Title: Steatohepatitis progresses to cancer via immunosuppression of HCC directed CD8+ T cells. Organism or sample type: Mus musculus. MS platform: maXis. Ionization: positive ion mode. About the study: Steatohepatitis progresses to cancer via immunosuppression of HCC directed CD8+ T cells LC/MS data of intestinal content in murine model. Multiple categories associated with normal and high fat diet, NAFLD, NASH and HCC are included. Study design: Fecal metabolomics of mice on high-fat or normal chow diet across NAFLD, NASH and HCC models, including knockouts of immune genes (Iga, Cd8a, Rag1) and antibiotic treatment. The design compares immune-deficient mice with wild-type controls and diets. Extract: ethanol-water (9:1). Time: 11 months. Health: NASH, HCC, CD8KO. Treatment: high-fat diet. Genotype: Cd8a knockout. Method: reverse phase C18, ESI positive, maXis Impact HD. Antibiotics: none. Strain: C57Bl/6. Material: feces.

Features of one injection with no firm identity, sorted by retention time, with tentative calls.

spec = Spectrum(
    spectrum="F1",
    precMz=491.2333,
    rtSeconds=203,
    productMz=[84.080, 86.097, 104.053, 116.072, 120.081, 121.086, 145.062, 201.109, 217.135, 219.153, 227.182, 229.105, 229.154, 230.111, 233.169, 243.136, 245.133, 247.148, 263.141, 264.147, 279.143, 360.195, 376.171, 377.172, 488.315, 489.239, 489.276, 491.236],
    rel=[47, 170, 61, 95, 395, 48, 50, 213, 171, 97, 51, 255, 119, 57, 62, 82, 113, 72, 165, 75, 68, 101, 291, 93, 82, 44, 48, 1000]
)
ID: Likely formula C24H34N4O5S ([M+H]+, ion C24H35N4O5S+).
Possible structures for C24H34N4O5S [M+H]+ (probability): CSCCC(N)C(=O)N1CCCC1C(=O)NC(Cc1ccccc1)C(=O)N1CCCC1C(=O)O (in silico) 0.22; none of these 0.78
Annotated peaks: 491.236 C24H35N4O5S+ (precursor); 279.143 C16H23O2S+; 243.136 C11H19N2O4+; 233.169 C11H25N2OS+; 229.154 C11H21N2O3+; 219.153 C10H23N2OS+; 217.135 C13H17N2O+; 201.109 C9H17N2OS+; 145.062 C5H9N2O3+; 120.081 C8H10N+; 116.072 C5H10NO2+; 104.053 C4H10NS+; 86.097 C5H12N+; 84.080 C5H10N+

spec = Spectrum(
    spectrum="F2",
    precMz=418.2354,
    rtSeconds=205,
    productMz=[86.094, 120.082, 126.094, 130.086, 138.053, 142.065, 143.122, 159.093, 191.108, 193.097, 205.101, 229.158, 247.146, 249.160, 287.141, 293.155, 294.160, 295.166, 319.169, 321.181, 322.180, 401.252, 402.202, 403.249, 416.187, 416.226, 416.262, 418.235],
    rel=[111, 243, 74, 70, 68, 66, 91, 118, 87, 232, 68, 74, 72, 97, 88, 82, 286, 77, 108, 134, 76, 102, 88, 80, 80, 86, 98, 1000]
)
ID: Best ion formula, uncertain: C22H32N3O5+. This ion alone may not settle the call.
Annotated peaks: 418.235 C22H32N3O5+ (precursor); 402.202 C21H28N3O5+ (CH4 lost); 321.181 C17H25N2O4+ (C5H7NO lost); 287.141 C16H19N2O3+; 249.160 C14H21N2O2+; 247.146 C14H19N2O2+; 193.097 C10H13N2O2+; 191.108 C12H15O2+; 159.093 C10H11N2+; 142.065 C10H8N+; 130.086 C6H12NO2+; 120.082 C8H10N+

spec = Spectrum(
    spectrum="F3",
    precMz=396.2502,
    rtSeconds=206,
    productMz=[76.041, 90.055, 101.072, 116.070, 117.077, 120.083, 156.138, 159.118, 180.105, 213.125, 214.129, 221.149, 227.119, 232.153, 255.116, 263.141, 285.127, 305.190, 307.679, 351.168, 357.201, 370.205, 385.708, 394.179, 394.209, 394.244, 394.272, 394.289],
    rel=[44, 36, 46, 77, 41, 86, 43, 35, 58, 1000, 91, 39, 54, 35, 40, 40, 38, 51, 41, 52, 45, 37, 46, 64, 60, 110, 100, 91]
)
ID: Likely formula C20H33N3O5 ([M+H]+, ion C20H34N3O5+). A better scan would help confirm this.
Annotated peaks: 213.125 C10H17N2O3+; 156.138 C9H18NO+; 120.083 C8H10N+; 116.070 C5H10NO2+; 101.072 C4H9N2O+; 76.041 C2H6NO2+

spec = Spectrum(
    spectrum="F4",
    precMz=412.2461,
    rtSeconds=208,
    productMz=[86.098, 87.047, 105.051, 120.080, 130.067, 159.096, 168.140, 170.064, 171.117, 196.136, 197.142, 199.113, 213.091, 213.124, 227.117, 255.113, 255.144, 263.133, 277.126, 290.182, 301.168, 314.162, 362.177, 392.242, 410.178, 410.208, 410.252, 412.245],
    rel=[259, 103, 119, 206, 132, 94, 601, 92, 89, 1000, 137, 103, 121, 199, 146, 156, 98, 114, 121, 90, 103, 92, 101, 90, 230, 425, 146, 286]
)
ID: Likely formula C20H33N3O6 ([M+H]+, ion C20H34N3O6+). A better scan would help confirm this.
Annotated peaks: 412.245 C20H34N3O6+ (precursor); 314.162 C15H24NO6+ (C5H10N2 lost); 301.168 C15H25O6+; 213.124 C10H17N2O3+; 213.091 C14H13O2+; 199.113 C14H15O+; 196.136 C11H18NO2+; 171.117 C13H15+; 168.140 C10H18NO+; 130.067 C9H8N+; 120.080 C8H10N+; 86.098 C5H12N+

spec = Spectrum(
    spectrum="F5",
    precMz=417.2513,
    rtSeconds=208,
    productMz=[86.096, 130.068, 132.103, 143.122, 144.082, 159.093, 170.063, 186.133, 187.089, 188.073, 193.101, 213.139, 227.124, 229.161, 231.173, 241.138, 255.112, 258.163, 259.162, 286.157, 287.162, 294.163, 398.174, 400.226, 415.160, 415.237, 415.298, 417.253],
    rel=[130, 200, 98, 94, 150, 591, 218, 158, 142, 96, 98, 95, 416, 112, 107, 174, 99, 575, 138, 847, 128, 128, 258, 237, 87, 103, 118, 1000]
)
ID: Tentatively CCC(C)C(NC(=O)C(NC(=O)C(N)Cc1c[nH]c2ccccc12)C(C)C)C(=O)O or a related isomer (C22H32N4O4, [M+H]+).
Possible structures for C22H32N4O4 [M+H]+ (probability): CC(C)CC(NC(=O)C(NC(=O)C(N)Cc1c[nH]c2ccccc12)C(C)C)C(=O)O 0.08; CCC(C)C(NC(=O)C(NC(=O)C(N)Cc1c[nH]c2ccccc12)C(C)C)C(=O)O 0.08; none of these 0.84
Annotated peaks: 417.253 C22H33N4O4+ (precursor); 400.226 C22H30N3O4+ (NH3 lost); 286.157 C16H20N3O2+; 258.163 C15H20N3O+; 231.173 C11H23N2O3+; 229.161 C16H21O+; 213.139 C14H17N2+; 193.101 C15H13+; 188.073 C11H10NO2+; 187.089 C11H11N2O+; 159.093 C10H11N2+; 144.082 C10H10N+; 132.103 C6H14NO2+; 86.096 C5H12N+

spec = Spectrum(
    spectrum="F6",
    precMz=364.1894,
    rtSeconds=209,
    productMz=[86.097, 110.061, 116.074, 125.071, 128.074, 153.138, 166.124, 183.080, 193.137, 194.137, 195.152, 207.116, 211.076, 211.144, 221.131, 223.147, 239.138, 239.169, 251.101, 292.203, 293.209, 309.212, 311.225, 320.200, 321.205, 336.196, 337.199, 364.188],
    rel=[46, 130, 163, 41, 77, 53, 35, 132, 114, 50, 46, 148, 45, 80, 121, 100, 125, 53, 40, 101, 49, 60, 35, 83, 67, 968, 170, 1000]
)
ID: Best ion formula, uncertain: C18H26N3O5+. A better scan would help confirm this.
Annotated peaks: 364.188 C18H26N3O5+ (precursor); 336.196 C17H26N3O4+ (CO lost); 320.200 C17H26N3O3+ (CO2 lost); 292.203 C16H26N3O2+ (C2O3 lost); 239.138 C12H19N2O3+; 221.131 C12H17N2O2+; 211.144 C11H19N2O2+; 195.152 C11H19N2O+; 153.138 C9H17N2+; 125.071 C6H9N2O+; 110.061 C6H8NO+; 86.097 C5H12N+

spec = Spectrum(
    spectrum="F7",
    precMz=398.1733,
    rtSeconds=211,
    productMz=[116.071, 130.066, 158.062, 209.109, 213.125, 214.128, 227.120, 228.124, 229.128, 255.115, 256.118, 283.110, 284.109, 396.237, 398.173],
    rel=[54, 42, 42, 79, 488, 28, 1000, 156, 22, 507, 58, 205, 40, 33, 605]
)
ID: Likely formula C21H23N3O5 ([M+H]+, ion C21H24N3O5+).
Possible structures for C21H23N3O5 [M+H]+ (probability): O=C(Cc1c[nH]c2ccccc12)C(=O)N1CCCC1C(=O)N1CCCC1C(=O)O (in silico) 0.21; none of these 0.79
Annotated peaks: 398.173 C21H24N3O5+ (precursor); 283.110 C16H15N2O3+; 227.120 C14H15N2O+; 213.125 C10H17N2O3+; 209.109 C14H13N2+; 158.062 C10H8NO+; 130.066 C9H8N+; 116.071 C5H10NO2+

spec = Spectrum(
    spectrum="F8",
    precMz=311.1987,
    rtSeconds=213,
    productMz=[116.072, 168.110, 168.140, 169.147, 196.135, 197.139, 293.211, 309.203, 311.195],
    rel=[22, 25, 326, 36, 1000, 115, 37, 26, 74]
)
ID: Likely formula C16H26N2O4 ([M+H]+, ion C16H27N2O4+). Likely class: Carboxylic acids and derivatives.
Possible structures for C16H26N2O4 [M+H]+ (probability): CC(C)(C)CC(=O)N1CCCC1C(=O)N1CCC(C(=O)O)C1 0.13; CCCCCC(=O)N1CCCC1C(=O)N1CCCC1C(=O)O (in silico) 0.06; none of these 0.81
Annotated peaks: 311.195 C16H27N2O4+ (precursor); 196.135 C11H18NO2+; 168.140 C10H18NO+
